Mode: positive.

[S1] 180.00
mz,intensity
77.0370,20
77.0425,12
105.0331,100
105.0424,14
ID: Likely inorganic or metal-containing ion. A better scan would help confirm this. Retention time: 302 s.

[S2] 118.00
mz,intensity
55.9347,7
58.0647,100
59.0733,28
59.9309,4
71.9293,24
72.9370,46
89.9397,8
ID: Likely inorganic or metal-containing ion. Retention time: 302 s.

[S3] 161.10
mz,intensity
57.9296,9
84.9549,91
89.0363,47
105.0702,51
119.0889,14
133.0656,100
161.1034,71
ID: Likely inorganic or metal-containing ion. A better scan would help confirm this. Retention time: 302 s.

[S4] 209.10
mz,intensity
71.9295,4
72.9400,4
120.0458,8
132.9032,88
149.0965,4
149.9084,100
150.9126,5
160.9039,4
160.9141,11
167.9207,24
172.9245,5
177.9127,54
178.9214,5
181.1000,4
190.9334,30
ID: Likely inorganic or metal-containing ion. Retention time: 303 s.

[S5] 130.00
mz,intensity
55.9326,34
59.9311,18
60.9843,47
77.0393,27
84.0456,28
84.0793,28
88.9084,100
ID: Likely inorganic or metal-containing ion. Retention time: 302 s.

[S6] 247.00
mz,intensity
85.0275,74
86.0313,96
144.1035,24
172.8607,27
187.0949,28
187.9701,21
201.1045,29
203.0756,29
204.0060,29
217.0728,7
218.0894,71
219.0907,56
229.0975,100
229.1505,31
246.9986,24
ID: Likely inorganic or metal-containing ion. A better scan would help confirm this. Retention time: 303 s.

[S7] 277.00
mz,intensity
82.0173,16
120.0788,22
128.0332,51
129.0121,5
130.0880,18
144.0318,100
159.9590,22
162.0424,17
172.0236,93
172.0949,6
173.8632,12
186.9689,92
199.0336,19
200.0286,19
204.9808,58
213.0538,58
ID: Likely inorganic or metal-containing ion. A better scan would help confirm this. Retention time: 302 s.

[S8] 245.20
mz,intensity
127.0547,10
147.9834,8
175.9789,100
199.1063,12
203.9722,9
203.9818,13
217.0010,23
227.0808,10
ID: Likely inorganic or metal-containing ion. A better scan would help confirm this. Retention time: 303 s.

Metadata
Source: Mus musculus
Instrument: ABI Sciex 5600 TripleTOF
Material: serum
Treatment: none (chow diet)
Genotype: Ahr knockout (Ahr-/-)
Dataset: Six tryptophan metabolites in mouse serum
